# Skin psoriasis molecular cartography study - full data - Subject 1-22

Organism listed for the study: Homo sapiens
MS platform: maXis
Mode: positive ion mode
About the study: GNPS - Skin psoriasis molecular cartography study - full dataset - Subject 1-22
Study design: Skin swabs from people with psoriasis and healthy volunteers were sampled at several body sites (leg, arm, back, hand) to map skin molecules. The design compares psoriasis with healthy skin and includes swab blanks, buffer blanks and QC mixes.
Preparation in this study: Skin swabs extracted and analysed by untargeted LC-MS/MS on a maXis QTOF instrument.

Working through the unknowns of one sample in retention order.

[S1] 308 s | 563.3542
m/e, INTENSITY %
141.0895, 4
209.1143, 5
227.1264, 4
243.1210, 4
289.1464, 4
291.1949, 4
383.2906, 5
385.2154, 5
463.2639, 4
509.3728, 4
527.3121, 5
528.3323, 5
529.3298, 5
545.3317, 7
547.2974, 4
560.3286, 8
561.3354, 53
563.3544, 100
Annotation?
Ion formula probably C30H52NaO8+.

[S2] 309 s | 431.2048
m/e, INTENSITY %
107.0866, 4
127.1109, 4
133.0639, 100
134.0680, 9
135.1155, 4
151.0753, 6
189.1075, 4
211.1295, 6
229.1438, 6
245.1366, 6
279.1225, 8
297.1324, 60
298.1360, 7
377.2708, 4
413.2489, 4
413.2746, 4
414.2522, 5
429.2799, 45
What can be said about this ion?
Ion formula probably C24H31O7+. Estimated probability 0.67.
Assigned peaks: 127.1109 C8H15O+; 133.0639 C9H9O+; 151.0753 C9H11O2+; 229.1438 C12H21O4+; 245.1366 C12H21O5+; 279.1225 C15H19O5+; 297.1324 C15H21O6+

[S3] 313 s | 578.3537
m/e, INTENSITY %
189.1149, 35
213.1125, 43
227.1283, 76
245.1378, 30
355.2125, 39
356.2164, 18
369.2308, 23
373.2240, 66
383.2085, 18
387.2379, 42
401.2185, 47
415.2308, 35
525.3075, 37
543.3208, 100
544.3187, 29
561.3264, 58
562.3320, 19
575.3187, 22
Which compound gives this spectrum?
The ion is C28H52NO11+. Estimated probability 0.93.
Assigned peaks: 189.1149 C12H15NO+•; 213.1125 C11H17O4+; 227.1283 C12H19O4+; 245.1378 C12H21O5+; 355.2125 C19H31O6+; 373.2240 C19H33O7+; 387.2379 C20H35O7+; 401.2185 C20H33O8+; 415.2308 C21H35O8+; 525.3075 C28H45O9+ loss of 2 H2O + NH3; 561.3264 C28H49O11+ loss of NH3

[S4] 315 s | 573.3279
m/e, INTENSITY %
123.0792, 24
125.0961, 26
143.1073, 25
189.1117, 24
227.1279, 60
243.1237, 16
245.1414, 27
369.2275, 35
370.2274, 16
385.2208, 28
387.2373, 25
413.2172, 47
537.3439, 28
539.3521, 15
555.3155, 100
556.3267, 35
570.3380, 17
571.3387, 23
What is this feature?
Ion formula probably C29H49O11+. This ion alone may not settle the call. Estimated probability 0.59.
Assigned peaks: 123.0792 C8H11O+; 125.0961 C8H13O+; 143.1073 C8H15O2+; 189.1117 C9H17O4+; 227.1279 C12H19O4+; 243.1237 C12H19O5+; 369.2275 C20H33O6+; 385.2208 C20H33O7+; 387.2373 C20H35O7+; 413.2172 C21H33O8+; 555.3155 C29H47O10+ loss of H2O; 556.3267 C29H48O10+•

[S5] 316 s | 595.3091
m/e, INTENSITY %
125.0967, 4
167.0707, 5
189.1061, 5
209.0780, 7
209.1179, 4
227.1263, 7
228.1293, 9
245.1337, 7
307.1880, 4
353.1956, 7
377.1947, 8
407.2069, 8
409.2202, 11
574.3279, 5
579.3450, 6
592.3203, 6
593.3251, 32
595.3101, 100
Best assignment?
Ion formula probably C29H48NaO11+. This ion alone may not settle the call.

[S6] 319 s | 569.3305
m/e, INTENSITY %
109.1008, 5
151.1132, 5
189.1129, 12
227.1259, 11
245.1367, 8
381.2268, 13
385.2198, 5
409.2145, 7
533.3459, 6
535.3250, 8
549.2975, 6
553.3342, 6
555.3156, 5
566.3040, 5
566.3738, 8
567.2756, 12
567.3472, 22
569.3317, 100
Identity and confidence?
Ion formula probably C28H50NaO10+. This ion alone may not settle the call.

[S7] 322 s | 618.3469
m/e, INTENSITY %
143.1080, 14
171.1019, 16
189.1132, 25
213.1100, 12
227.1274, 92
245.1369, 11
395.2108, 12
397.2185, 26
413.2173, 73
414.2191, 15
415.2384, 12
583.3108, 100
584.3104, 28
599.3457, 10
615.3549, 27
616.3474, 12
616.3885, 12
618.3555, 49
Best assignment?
Losses from the precursor: H2O + NH3 to 583.3108.

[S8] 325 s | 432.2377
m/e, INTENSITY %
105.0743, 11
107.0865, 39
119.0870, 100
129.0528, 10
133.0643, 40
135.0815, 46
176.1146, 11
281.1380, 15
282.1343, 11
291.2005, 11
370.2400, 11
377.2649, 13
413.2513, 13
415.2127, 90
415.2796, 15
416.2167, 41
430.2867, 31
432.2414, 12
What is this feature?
Ion formula probably C24H34NO6+. Estimated probability 0.84.
Assigned peaks: 107.0865 C8H11+; 133.0643 C9H9O+; 135.0815 C9H11O+; 281.1380 C15H21O5+; 282.1343 C14H20NO5+; 370.2400 C23H32NO3+ loss of CH2O3; 415.2127 C24H31O6+ loss of NH3; 432.2414 precursor

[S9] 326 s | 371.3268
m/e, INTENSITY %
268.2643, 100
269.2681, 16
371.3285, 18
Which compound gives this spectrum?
Ion formula probably C21H43N2O3+. Estimated probability 0.77.
Assigned peaks: 268.2643 C17H34NO+; 371.3285 precursor

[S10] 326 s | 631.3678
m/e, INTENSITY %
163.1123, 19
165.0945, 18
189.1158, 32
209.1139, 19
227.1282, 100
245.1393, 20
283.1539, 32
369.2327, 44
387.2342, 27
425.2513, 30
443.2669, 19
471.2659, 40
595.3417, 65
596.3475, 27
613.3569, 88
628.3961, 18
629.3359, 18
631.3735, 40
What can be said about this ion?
Losses from the precursor: H2O to 613.3569. Fragments with one fitting formula: 163.1123 C11H15O+.

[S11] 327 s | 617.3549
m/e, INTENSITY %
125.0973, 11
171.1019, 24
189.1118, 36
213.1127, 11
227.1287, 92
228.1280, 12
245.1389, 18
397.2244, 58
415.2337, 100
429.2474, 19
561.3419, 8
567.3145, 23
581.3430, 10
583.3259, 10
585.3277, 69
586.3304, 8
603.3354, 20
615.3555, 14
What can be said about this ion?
Ion formula probably C31H53O12+. A better scan would help confirm this. Estimated probability 0.71.
Assigned peaks: 171.1019 C9H15O3+; 189.1118 C9H17O4+; 213.1127 C11H17O4+; 227.1287 C12H19O4+; 245.1389 C12H21O5+; 397.2244 C21H33O7+; 415.2337 C21H35O8+; 429.2474 C22H37O8+; 567.3145 C30H47O10+ loss of CH6O2; 585.3277 C30H49O11+ loss of CH4O; 603.3354 C30H51O12+ loss of CH2

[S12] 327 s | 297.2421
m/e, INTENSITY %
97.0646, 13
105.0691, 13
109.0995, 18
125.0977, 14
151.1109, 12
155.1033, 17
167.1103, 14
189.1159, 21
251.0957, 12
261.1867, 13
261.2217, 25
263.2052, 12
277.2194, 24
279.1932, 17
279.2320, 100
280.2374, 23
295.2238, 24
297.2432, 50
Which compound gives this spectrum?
The ion is C18H33O3+.

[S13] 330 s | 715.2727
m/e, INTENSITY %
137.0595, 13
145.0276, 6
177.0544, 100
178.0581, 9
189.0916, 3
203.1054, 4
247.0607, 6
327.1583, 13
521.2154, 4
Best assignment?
[M+H]+ of C40H42O12, probably COc1cc(C=CC(=O)OCC(Cc2ccc(O)c(OC)c2)C(COC(=O)C=Cc2ccc(O)c(OC)c2)Cc2ccc(O)c(OC)c2)ccc1O. Estimated probability 0.73.
Assigned peaks: 137.0595 C8H9O2+ (*Cc1ccc(O)c(OC)c1); 145.0276 C9H5O2+; 177.0544 C10H9O3+ feruloyl acylium; 247.0607 C13H11O5+; 327.1583 C20H23O4+; 521.2154 C30H33O8+
Ranked candidates for C40H42O12 [M+H]+: 0.73 COc1cc(C=CC(=O)OCC(Cc2ccc(O)c(OC)c2)C(COC(=O)C=Cc2ccc(O)c(OC)c2)Cc2ccc(O)c(OC)c2)ccc1O; 0.04 COc1ccc(C=CC(=O)OCC(Cc2ccc(O)c(OC)c2)C(COC(=O)C=Cc2ccc(O)c(OC)c2)Cc2ccc(O)c(OC)c2)cc1O; 0.23 none of these

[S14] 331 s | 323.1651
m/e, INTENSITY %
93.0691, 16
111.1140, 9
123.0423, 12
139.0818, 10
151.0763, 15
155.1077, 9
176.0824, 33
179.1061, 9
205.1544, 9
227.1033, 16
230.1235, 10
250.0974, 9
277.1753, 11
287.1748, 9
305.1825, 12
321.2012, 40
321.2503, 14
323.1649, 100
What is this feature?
Ion formula probably C21H23O3+. A better scan would help confirm this.

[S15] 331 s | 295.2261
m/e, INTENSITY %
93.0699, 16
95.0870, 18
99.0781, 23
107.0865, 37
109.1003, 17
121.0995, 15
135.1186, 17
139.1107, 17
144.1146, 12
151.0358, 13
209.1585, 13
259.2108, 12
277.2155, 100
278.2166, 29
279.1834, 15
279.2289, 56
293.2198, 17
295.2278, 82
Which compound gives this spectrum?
The ion is C18H31O3+.

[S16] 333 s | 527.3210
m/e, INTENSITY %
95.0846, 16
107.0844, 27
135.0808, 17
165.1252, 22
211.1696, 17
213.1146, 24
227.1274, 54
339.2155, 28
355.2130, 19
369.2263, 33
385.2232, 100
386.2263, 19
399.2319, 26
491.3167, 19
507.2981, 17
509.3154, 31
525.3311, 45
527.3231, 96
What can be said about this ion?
No confident match or formula.

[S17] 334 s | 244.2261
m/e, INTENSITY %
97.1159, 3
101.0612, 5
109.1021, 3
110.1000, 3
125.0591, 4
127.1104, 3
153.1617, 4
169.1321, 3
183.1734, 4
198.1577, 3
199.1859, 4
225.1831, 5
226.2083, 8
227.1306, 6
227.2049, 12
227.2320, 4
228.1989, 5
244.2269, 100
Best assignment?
Ion formula probably C14H30NO2+.

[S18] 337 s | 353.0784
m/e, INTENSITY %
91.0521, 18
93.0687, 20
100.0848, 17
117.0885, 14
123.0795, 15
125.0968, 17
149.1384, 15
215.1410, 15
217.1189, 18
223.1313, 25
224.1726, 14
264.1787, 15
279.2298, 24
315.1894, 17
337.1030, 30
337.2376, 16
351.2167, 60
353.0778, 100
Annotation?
Ion formula probably C18H18KO5+. This ion alone may not settle the call. Some main peaks are unassigned, so the spectrum may be mixed.

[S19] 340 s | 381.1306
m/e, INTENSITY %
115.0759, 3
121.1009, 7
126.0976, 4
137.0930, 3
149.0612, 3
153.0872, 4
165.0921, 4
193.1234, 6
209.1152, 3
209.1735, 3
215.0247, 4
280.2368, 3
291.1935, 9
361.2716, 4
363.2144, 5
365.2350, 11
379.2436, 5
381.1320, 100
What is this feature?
Ion formula probably C20H22NaO6+.

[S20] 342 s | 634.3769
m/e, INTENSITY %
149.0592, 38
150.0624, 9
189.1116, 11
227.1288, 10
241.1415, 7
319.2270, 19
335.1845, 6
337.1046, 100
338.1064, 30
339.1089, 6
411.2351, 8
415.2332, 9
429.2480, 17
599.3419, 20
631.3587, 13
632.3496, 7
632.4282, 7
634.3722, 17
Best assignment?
Ion formula probably C31H56NO12+.
Assigned peaks: 149.0592 C9H9O2+; 189.1116 C9H17O4+; 227.1288 C12H19O4+; 241.1415 C13H21O4+; 319.2270 C20H31O3+; 335.1845 C19H27O5+; 337.1046 C20H17O5+; 411.2351 C22H35O7+; 415.2332 C21H35O8+; 429.2480 C22H37O8+; 599.3419 C31H51O11+ loss of H2O + NH3; 634.3722 precursor

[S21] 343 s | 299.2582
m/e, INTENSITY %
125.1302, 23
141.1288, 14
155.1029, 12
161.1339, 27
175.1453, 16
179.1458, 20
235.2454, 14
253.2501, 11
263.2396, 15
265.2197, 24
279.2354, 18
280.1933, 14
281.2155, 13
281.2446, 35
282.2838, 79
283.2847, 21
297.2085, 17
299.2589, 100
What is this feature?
Ion formula probably C18H35O3+. A better scan would help confirm this. Some main peaks are unassigned, so the spectrum may be mixed.

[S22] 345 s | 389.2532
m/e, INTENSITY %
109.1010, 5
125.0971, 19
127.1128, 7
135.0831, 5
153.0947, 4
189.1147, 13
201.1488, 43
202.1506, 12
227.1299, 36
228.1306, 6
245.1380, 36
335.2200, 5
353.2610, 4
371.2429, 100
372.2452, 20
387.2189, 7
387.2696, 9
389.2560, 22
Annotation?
Ion formula probably C20H37O7+.
Assigned peaks: 109.1010 C8H13+; 125.0971 C8H13O+; 127.1128 C8H15O+; 201.1488 C11H21O3+; 245.1380 C12H21O5+; 335.2200 C20H31O4+ loss of 3 H2O; 371.2429 C20H35O6+ loss of H2O; 389.2560 precursor

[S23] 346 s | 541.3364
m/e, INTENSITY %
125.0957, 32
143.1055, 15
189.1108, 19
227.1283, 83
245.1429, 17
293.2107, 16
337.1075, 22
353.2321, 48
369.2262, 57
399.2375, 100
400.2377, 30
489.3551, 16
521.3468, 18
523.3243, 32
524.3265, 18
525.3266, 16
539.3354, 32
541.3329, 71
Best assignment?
Losses from the precursor: H2O to 523.3243.

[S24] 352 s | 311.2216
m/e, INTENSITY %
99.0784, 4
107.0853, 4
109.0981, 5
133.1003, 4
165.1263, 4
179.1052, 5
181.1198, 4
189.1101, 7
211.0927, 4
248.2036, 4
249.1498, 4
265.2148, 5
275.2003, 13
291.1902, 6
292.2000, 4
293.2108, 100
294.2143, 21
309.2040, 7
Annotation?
C18H31O4+; most likely C18H30O4 as [M+H]+. No structure assigned. Estimated probability 0.84.
Assigned peaks: 133.1003 C10H13+; 179.1052 C11H15O2+; 265.2148 C17H29O2+ loss of CH2O2; 275.2003 C18H27O2+ loss of 2 H2O; 293.2108 C18H29O3+ loss of H2O
Ranked candidates for C18H30O4 [M+H]+: 0.04 Plymuthipyranone B, CCCCCCCCCC1CC(=O)C(=C(O)CCC)C(=O)O1; 0.96 none of these

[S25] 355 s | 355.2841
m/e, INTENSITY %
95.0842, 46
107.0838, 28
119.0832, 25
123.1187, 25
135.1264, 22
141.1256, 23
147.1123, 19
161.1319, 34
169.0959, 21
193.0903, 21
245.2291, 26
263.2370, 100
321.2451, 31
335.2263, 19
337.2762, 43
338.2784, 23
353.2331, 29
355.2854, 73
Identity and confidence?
The ion is C21H39O4+. A better scan would help confirm this.
